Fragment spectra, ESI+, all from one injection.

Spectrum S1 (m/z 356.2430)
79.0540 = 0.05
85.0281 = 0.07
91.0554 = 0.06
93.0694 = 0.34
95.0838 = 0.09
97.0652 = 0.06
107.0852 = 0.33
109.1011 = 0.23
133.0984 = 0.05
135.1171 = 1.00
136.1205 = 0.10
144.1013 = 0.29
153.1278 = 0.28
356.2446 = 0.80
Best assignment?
Ion C19H34NO5+, likely [M+H]+ of C19H33NO5; structure open. Retention time: 255 s.
Fragment ions: 79.0540: C6H7+ | 85.0281: C4H5O2+ | 93.0694: C7H9+ | 97.0652: C6H9O+ | 107.0852: C8H11+ | 109.1011: C8H13+ | 135.1171: C10H15+ | 144.1013: C7H14NO2+ | 153.1278: C10H17O+ | 356.2446: C19H34NO5+ (precursor)

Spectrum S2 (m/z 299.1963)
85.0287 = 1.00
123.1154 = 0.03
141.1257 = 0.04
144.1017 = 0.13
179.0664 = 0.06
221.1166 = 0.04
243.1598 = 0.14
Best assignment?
Tentative formulas, best first: C15H27N2O4+, score 0.72. If right, neutral C15H26N2O4, [M+H]+. Under C15H27N2O4+: assigned ions: 221.1166 C13H17O3+, 144.1017 C7H14NO2+, 85.0287 C4H5O2+. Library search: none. Retention time: 263 s.

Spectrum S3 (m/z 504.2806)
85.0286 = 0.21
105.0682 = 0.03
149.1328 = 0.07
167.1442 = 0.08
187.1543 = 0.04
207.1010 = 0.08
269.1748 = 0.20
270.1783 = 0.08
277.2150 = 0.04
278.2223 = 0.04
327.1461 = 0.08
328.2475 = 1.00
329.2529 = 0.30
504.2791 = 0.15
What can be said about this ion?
Mass differences fit C6H8O6 to 328.2475. Fragments with one fitting formula: 85.0286 C4H5O2+. No formula scored well. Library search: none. Retention time: 265 s.

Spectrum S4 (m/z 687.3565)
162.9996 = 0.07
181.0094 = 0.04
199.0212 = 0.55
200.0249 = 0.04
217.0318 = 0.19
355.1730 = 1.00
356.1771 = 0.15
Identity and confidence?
Ion formula probably C32H56NaO14+. Class: Organooxygen compounds. Retention time: 266 s.
Fragment ions: 162.9996: C6H4NaO4+ | 199.0212: C6H8NaO6+ | 217.0318: C6H10NaO7+ | 355.1730: C16H28NaO7+

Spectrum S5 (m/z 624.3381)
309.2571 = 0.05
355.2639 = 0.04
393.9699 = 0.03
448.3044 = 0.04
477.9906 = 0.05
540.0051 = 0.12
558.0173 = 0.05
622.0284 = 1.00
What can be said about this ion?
Ion formula probably C32H50NO11+. A better scan would help confirm this. Some main peaks are unassigned, so the spectrum may be mixed. Retention time: 269 s.

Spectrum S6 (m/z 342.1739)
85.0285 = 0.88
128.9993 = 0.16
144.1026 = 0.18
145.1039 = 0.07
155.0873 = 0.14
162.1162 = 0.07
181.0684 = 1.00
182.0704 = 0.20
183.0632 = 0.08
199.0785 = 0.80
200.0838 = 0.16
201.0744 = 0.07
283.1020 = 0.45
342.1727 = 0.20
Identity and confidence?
Fragments with one fitting formula: 85.0285 C4H5O2+. No formula scored well. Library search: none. Retention time: 273 s.

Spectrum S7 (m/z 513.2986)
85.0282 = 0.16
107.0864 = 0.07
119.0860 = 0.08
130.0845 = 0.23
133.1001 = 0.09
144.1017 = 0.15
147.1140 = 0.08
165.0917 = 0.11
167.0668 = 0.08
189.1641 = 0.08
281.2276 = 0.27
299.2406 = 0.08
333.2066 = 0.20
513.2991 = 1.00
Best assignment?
Fragments with one fitting formula: 144.1017 C7H14NO2+, 85.0282 C4H5O2+. No formula scored well. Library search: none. Retention time: 274 s.

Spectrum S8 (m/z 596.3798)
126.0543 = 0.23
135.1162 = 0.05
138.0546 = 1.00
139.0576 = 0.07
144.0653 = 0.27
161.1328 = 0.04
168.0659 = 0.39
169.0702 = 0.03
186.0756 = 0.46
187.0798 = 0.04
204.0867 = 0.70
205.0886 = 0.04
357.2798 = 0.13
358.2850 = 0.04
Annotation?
Tentatively CC(=O)NC1C(OC2CC3C4CCC(C(C)CCC(=O)O)C4(C)CCC3C3(C)CCC(O)CC23)OC(CO)C(O)C1O or a related isomer (C32H53NO9, [M+H]+). Class: Steroids and steroid derivatives. Retention time: 275 s.
Structure candidates for C32H53NO9 [M+H]+, most likely first: 0.11 CC(=O)NC1C(OC2CC3C4CCC(C(C)CCC(=O)O)C4(C)CCC3C3(C)CCC(O)CC23)OC(CO)C(O)C1O | 0.08 CC(=O)NC1C(OC2CCC3(C)C(C2)CC(O)C2C3CCC3(C)C(C(C)CCC(=O)O)CCC23)OC(CO)C(O)C1O | 0.05 CC(=O)NC1C(OC2CC3CC(O)CCC3(C)C3CCC4(C)C(C(C)CCC(=O)O)CCC4C23)OC(CO)C(O)C1O | 0.05 CC(=O)NC1C(OC2CCC3(C)C(CCC4C3CC(O)C3(C)C(C(C)CCC(=O)O)CCC43)C2)OC(CO)C(O)C1O | 0.04 CC(=O)NC1C(OC2CCC3(C)C(C2)C(O)CC2C4CCC(C(C)CCC(=O)O)C4(C)CCC23)OC(CO)C(O)C1O | 0.67 none of these
Fragment ions: 126.0543: C6H8NO2+ | 135.1162: C10H15+ | 138.0546: C7H8NO2+ | 144.0653: C6H10NO3+ | 168.0659: C8H10NO3+ | 186.0756: C8H12NO4+ | 204.0867: C8H14NO5+

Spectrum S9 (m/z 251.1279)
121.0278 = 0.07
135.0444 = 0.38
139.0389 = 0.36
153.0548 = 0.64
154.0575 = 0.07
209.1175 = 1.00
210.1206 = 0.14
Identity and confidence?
Ion C14H19O4+, likely [M+H]+ of C14H18O4; structure open. Retention time: 280 s.
Fragment ions: 121.0278: C7H5O2+ | 135.0444: C8H7O2+ | 139.0389: C7H7O3+ | 153.0548: C8H9O3+ | 209.1175: C12H17O3+

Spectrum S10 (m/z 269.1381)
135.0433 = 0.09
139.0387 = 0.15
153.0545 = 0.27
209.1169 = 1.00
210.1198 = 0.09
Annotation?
[M+H]+ of C14H20O5; best candidate, uncertain: CCCCCc1oc(CCC(=O)O)c(C(=O)O)c1C. Retention time: 280 s.
Structure candidates for C14H20O5 [M+H]+, most likely first: 0.53 CCCCCc1oc(CCC(=O)O)c(C(=O)O)c1C | 0.47 none of these
Fragment ions: 135.0433: C8H7O2+ | 139.0387: C7H7O3+ | 153.0545: C8H9O3+ | 209.1169: C12H17O3+

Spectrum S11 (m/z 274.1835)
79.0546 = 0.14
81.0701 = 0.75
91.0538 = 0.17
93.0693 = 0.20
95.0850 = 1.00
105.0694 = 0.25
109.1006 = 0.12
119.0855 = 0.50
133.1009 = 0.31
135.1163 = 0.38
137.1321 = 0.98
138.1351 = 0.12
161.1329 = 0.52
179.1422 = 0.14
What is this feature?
Ion formula probably C14H28NO2S+. Retention time: 284 s.
Fragment ions: 79.0546: C6H7+ | 81.0701: C6H9+ | 91.0538: C7H7+ | 93.0693: C7H9+ | 95.0850: C7H11+ | 105.0694: C8H9+ | 109.1006: C8H13+ | 119.0855: C9H11+ | 133.1009: C10H13+ | 135.1163: C10H15+ | 137.1321: C10H17+ | 161.1329: C12H17+ | 179.1422: C12H19O+

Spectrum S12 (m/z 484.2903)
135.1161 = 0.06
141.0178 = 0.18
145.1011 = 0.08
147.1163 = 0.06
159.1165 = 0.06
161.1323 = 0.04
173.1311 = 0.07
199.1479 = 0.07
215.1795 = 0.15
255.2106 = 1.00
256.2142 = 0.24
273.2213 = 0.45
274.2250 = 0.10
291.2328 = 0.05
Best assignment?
[M+NH4]+ of C25H38O8; probably Androsterone glucuronide, CC12CCC3C(CCC4CC(OC5OC(C(=O)O)C(O)C(O)C5O)CCC43C)C1CCC2=O or a near isomer. Class: Steroids and steroid derivatives. Retention time: 284 s.
Structure candidates for C25H38O8 [M+NH4]+, most likely first: 0.75 Androsterone glucuronide, CC12CCC3C(CCC4CC(OC5OC(C(=O)O)C(O)C(O)C5O)CCC43C)C1CCC2=O | 0.05 5alpha-dihydrotestosterone 17-O-(beta-glucuronate), CC12CCC(=O)CC1CCC1C2CCC2(C)C(OC3OC(C(=O)O)C(O)C(O)C3O)CCC12 | 0.20 none of these
Fragment ions: 135.1161: C10H15+ | 141.0178: C6H5O4+ | 145.1011: C11H13+ | 147.1163: C11H15+ | 159.1165: C12H15+ | 199.1479: C15H19+ | 215.1795: C16H23+ | 255.2106: C19H27+ | 273.2213: C19H29O+

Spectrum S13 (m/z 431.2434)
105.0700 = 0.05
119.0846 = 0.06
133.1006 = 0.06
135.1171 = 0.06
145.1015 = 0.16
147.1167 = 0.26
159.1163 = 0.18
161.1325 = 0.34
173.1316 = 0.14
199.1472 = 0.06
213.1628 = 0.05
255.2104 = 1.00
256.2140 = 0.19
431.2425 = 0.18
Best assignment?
[M+H-2H2O]+ of C25H38O8; probably Androsterone glucuronide, CC12CCC3C(CCC4CC(OC5OC(C(=O)O)C(O)C(O)C5O)CCC43C)C1CCC2=O or a near isomer. Class: Steroids and steroid derivatives. Retention time: 284 s.
Structure candidates for C25H38O8 [M+H-2H2O]+, most likely first: 0.82 Androsterone glucuronide, CC12CCC3C(CCC4CC(OC5OC(C(=O)O)C(O)C(O)C5O)CCC43C)C1CCC2=O | 0.06 5alpha-dihydrotestosterone 17-O-(beta-glucuronate), CC12CCC(=O)CC1CCC1C2CCC2(C)C(OC3OC(C(=O)O)C(O)C(O)C3O)CCC12 | 0.12 none of these
Fragment ions: 105.0700: C8H9+ | 119.0846: C9H11+ | 133.1006: C10H13+ | 135.1171: C10H15+ | 145.1015: C11H13+ | 147.1167: C11H15+ | 159.1163: C12H15+ | 161.1325: C12H17+ | 173.1316: C13H17+ | 199.1472: C15H19+ | 213.1628: C16H21+ | 255.2104: C19H27+ | 431.2425: C25H35O6+ (precursor)

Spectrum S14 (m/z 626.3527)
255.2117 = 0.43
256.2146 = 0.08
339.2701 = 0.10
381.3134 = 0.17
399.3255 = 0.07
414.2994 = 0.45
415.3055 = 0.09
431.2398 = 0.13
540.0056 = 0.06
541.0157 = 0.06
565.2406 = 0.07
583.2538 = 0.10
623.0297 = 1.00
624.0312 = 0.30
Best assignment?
Ion formula C32H52NO11+; adduct and structure open. A better scan would help confirm this. Some main peaks are unassigned, so the spectrum may be mixed. Retention time: 288 s.

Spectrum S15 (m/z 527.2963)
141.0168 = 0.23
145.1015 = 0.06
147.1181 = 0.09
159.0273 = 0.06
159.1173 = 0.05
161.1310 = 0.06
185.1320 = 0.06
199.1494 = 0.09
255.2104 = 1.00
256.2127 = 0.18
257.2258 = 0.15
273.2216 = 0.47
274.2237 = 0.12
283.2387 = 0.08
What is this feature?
Ion formula probably C26H43N2O9+. Another ion of the same compound would help confirm this. Retention time: 288 s.
Fragment ions: 145.1015: C11H13+ | 159.1173: C12H15+ | 185.1320: C14H17+ | 255.2104: C19H27+ | 257.2258: C19H29+ | 273.2216: C19H29O+

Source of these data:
Organism or sample type: Homo sapiens
Mass spectrometer: maXis
Treatment: storage in freezer for 3 months
Material: urine
Title: Urine Storage Study 5.16.22
